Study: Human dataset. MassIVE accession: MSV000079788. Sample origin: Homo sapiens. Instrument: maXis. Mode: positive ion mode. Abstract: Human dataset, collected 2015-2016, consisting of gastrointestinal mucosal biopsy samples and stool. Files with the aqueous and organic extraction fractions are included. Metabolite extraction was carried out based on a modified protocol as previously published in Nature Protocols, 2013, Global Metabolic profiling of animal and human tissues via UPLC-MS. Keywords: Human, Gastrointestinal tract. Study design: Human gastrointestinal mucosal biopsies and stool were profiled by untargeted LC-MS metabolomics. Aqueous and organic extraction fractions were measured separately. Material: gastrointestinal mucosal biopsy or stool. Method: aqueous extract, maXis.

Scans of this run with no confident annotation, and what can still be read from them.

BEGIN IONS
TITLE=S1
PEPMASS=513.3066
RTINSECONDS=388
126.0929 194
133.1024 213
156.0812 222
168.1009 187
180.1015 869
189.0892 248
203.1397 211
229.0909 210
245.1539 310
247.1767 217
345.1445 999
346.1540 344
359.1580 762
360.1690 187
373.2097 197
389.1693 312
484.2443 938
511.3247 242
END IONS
Fragments with one fitting formula: 156.0812 C11H10N+, 133.1024 C10H13+.

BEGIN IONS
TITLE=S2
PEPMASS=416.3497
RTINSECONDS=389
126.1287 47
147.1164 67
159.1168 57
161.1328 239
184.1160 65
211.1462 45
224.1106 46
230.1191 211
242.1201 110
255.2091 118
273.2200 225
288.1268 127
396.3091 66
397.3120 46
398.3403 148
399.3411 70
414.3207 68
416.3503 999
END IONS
[M+H]+ of C27H45NO2; best candidate, uncertain: Tomatidine, CC1CCC2(NC1)OC1CC3C4CCC5CC(O)CCC5(C)C4CCC3(C)C1C2C.

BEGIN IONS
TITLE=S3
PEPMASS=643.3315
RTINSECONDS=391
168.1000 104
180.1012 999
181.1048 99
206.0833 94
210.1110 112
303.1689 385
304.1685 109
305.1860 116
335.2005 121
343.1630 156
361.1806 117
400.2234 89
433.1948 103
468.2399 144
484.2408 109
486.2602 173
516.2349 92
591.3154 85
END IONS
Tentative composition C28H47N6O11+. The call may need more than this one scan. (p = 0.58).
Peak assignments: 168.1000 = C7H12N4O+• | 180.1012 = C10H14NO2+ | 305.1860 = C17H25N2O3+ | 400.2234 = C22H30N3O4+ | 486.2602 = C26H36N3O6+ | 516.2349 = C26H34N3O8+

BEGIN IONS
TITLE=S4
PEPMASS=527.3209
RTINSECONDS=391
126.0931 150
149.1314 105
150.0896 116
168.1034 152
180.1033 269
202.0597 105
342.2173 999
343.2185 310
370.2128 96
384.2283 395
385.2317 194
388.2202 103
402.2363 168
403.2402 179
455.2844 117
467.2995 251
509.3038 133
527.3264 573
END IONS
Tentative composition C29H43N4O5+. A better scan would help confirm this. (p = 0.71).
Peak assignments: 149.1314 = C11H17+ | 180.1033 = C10H14NO2+ | 202.0597 = C10H8N3O2+ | 342.2173 = C20H28N3O2+ | 370.2128 = C21H28N3O3+ | 384.2283 = C22H30N3O3+ | 388.2202 = C21H30N3O4+ | 402.2363 = C22H32N3O4+ | 403.2402 = C26H31N2O2+ | 467.2995 = C27H39N4O3+ loss of C2H4O2 | 527.3264 = C29H43N4O5+ precursor

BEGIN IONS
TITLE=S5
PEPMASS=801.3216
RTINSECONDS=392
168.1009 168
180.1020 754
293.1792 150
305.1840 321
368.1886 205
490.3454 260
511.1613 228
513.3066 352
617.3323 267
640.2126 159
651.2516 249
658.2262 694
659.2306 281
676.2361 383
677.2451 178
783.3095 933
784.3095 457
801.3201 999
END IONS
Precursor loses H2O to 783.3095.

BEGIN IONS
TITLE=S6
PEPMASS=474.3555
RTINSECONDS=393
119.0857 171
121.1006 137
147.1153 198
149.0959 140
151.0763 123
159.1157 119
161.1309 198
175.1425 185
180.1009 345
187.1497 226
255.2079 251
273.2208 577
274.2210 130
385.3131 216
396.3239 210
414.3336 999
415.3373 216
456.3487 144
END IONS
The ion is C29H48NO4+. Class: Steroids and steroid derivatives. (p = 0.99).
Peak assignments: 119.0857 = C9H11+ | 121.1006 = C9H13+ | 149.0959 = C10H13O+ | 151.0763 = C9H11O2+ | 159.1157 = C12H15+ | 180.1009 = C10H14NO2+ | 187.1497 = C14H19+ | 273.2208 = C19H29O+ | 385.3131 = C26H41O2+ loss of C3H7NO2 | 456.3487 = C29H46NO3+ loss of H2O

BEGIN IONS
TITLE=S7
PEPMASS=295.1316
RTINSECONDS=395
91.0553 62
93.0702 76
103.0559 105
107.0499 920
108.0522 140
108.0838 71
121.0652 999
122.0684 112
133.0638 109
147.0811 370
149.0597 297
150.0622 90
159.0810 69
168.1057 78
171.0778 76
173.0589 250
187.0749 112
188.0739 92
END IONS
Likely formula C19H18O3 ([M+H]+, ion C19H19O3+). (p = 0.70).
Peak assignments: 91.0553 = C7H7+ | 93.0702 = C7H9+ | 107.0499 = C7H7O+ | 121.0652 = C8H9O+ | 133.0638 = C9H9O+ | 147.0811 = C10H11O+ | 149.0597 = C9H9O2+ | 159.0810 = C11H11O+ | 173.0589 = C11H9O2+ | 187.0749 = C12H11O2+

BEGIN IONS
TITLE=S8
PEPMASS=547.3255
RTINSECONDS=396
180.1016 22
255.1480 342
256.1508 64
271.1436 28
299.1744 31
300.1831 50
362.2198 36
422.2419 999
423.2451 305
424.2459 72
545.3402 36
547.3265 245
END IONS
Likely formula C32H42N4O4 ([M+H]+, ion C32H43N4O4+). Class: Tetrapyrroles and derivatives. (p = 0.80).
Peak assignments: 255.1480 = C16H19N2O+ | 422.2419 = C25H32N3O3+ | 547.3265 = C32H43N4O4+ precursor
